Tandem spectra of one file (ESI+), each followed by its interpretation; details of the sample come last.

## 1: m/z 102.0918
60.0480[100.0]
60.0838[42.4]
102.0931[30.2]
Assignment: Best ion formula, uncertain: C5H12NO+. Much of the strong signal is not assigned to this ion. Observed at 1.7 min.

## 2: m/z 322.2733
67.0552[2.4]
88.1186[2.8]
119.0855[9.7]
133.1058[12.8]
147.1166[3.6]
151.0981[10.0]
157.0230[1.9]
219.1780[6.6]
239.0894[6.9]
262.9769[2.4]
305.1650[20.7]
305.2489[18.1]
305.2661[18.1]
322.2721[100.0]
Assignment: Mass differences fit NH3 to 305.2489. Low-mass fragments fit 147.1166 C11H15+, 119.0855 C9H11+, 67.0552 C5H7+. Observed at 1.7 min.

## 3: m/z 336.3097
89.0609[12.6]
133.0859[7.7]
151.0967[100.0] C6H15O4+
319.2822[14.0]
322.2726[11.2]
336.3091[9.7] C18H42NO4+ (precursor)
Assignment: Tentatively Triethylene Glycol Monododecyl Ether, CCCCCCCCCCCCOCCOCCOCCO or a related isomer (C18H38O4, [M+NH4]+). Class: Organooxygen compounds. Estimated probability 0.69. Observed at 1.8 min.
Structure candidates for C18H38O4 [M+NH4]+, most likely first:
Triethylene Glycol Monododecyl Ether, CCCCCCCCCCCCOCCOCCOCCO: 69%
2-[2-[2-(10-methylundecoxy)ethoxy]ethoxy]ethanol, CC(C)CCCCCCCCCOCCOCCOCCO: 6%
2-[2-[2-(3-methylundecoxy)ethoxy]ethoxy]ethanol, CCCCCCCCC(C)CCOCCOCCOCCO: 5%
2-[2-[2-(9-methylundecoxy)ethoxy]ethoxy]ethanol, CCC(C)CCCCCCCCOCCOCCOCCO: 4%
2-[2-[2-(5-methylundecoxy)ethoxy]ethoxy]ethanol, CCCCCCC(C)CCCCOCCOCCOCCO: 3%
something else: 13%

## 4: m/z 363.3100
133.0852[8.1]
151.0970[100.0] C6H15O4+
195.1213[11.0]
305.1781[5.4]
319.2853[26.1] C18H39O4+ (C2H4O lost)
322.2702[13.0]
336.1334[6.0]
336.3159[14.0]
Assignment: Tentatively 3,6,9,12-Tetraoxatetracosan-1-ol, CCCCCCCCCCCCOCCOCCOCCOCCO or a related isomer (C20H42O5, [M+H]+). Class: Organooxygen compounds. A better scan would help confirm this. Estimated probability 0.54. Observed at 1.8 min.
Structure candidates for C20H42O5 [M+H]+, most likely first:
3,6,9,12-Tetraoxatetracosan-1-ol, CCCCCCCCCCCCOCCOCCOCCOCCO: 32%
2-[2-[2-(2-dodecan-2-yloxyethoxy)ethoxy]ethoxy]ethanol, CCCCCCCCCCC(C)OCCOCCOCCOCCO: 5%
something else: 63%

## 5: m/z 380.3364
89.0609[11.1]
102.1284[4.5]
133.0862[19.2]
151.0966[9.8] C6H15O4+
177.1133[6.0]
195.1234[100.0] C8H19O5+
319.2841[4.0] C18H39O4+ (C2H7NO lost)
363.3102[54.9] C20H43O5+ (NH3 lost)
380.3360[24.9] C20H46NO5+ (precursor)
Assignment: [M+NH4]+ of C20H42O5; probably 3,6,9,12-Tetraoxatetracosan-1-ol, CCCCCCCCCCCCOCCOCCOCCOCCO or a near isomer. Class: Organooxygen compounds. Estimated probability 0.79. Observed at 1.8 min.
Structure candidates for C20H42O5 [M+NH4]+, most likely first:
3,6,9,12-Tetraoxatetracosan-1-ol, CCCCCCCCCCCCOCCOCCOCCOCCO: 79%
2-[2-[2-[2-(3-methylundecoxy)ethoxy]ethoxy]ethoxy]ethanol, CCCCCCCCC(C)CCOCCOCCOCCOCCO: 4%
something else: 17%

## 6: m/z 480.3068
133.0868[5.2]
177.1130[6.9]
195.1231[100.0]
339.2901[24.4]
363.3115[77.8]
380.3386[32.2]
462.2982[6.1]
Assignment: Ion formula C23H47NO7P+; adduct and structure open. Observed at 1.8 min.

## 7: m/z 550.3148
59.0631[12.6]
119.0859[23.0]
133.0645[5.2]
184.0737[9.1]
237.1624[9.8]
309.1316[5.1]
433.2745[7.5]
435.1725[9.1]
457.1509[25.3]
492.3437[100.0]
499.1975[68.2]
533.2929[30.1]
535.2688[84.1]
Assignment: Mass differences fit NH3 to 533.2929. Low-mass fragments fit 119.0859 C9H11+. Observed at 1.8 min.

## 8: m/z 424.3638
89.0608[12.8]
133.0858[29.2]
149.0237[15.0]
155.0103[6.3]
177.1111[8.1]
239.1490[100.0] C10H23O6+
343.1937[13.0]
383.3307[15.0]
391.2809[4.9]
407.2574[12.2]
407.3352[53.6]
424.3619[78.3] C22H50NO6+ (precursor)
Assignment: Tentatively Laureth-5, CCCCCCCCCCCCOCCOCCOCCOCCOCCO or a related isomer (C22H46O6, [M+NH4]+). A better scan would help confirm this. Estimated probability 0.55. Observed at 1.8 min.
Structure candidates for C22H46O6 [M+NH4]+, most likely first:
Laureth-5, CCCCCCCCCCCCOCCOCCOCCOCCOCCO: 55%
CCCCCCCCCCC(C)OCCOCCOCCOCCOCCO: 3%
something else: 42%

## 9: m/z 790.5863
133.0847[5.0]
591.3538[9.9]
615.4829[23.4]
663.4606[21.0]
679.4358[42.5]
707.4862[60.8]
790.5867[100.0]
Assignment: Best ion formula, uncertain: C39H84NO14+. This spectrum alone may not be enough to confirm it. Much of the strong signal is not assigned to this ion. Observed at 1.8 min.

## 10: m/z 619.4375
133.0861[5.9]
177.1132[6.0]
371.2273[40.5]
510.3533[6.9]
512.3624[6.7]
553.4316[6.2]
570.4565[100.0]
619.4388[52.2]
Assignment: Best ion formula, uncertain: C31H64NaO10+. This ion alone may not settle the call. Much of the strong signal is not assigned to this ion. Observed at 1.9 min.

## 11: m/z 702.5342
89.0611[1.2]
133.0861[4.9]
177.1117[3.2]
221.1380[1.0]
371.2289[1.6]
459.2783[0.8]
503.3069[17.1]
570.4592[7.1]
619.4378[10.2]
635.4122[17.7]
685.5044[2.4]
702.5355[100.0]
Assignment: Best ion formula, uncertain: C35H76NO12+. Observed at 1.9 min.

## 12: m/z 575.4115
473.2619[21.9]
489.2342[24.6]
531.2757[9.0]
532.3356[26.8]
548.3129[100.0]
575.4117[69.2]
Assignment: Ion formula C29H60NaO9+; adduct and structure open. This ion alone may not settle the call. Much of the strong signal is not assigned to this ion. Observed at 1.9 min.

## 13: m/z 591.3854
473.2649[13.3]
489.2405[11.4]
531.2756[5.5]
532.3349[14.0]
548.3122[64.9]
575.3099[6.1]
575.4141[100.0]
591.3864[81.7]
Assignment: Best ion formula, uncertain: C29H60KO9+. This ion alone may not settle the call. Much of the strong signal is not assigned to this ion. Observed at 1.9 min.

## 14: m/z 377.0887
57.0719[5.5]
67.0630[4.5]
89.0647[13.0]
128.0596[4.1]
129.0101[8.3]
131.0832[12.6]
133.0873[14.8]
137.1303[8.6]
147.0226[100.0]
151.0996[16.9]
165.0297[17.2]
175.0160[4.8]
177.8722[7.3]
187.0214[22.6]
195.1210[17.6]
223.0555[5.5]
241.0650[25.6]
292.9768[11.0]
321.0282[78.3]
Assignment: Mass differences fit C4H8 to 321.0282. Low-mass fragments fit 133.0873 C6H13O3+. Observed at 2.0 min.

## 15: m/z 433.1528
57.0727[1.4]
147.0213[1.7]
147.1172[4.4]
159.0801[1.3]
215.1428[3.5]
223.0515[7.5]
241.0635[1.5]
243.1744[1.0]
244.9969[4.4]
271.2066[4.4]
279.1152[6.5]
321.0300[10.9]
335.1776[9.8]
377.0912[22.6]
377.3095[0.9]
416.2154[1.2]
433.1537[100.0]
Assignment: Mass differences fit C4H8 to 377.0912, H3PO4 to 335.1776. Low-mass fragments fit 147.1172 C11H15+. Observed at 2.1 min.

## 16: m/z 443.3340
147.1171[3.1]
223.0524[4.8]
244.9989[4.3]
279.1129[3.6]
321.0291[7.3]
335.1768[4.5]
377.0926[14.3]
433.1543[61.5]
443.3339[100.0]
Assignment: Best ion formula, uncertain: C23H48NaO6+. This ion alone may not settle the call. Observed at 2.1 min.

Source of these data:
Source: Mus musculus
Genotype: ABCA1/ABCG1 double knockout, macrophage specific (LysM Cre)
Method: QTOF positive mode
Material: retinal tissue
Sex: female
Time: 1 year old
Dataset: Metabolomics Workbench ST000681 - GNPS - Retinal tissue knockout to study efflux of cholesterol (AGCA1/G1 double KO - TY and LysM cre)
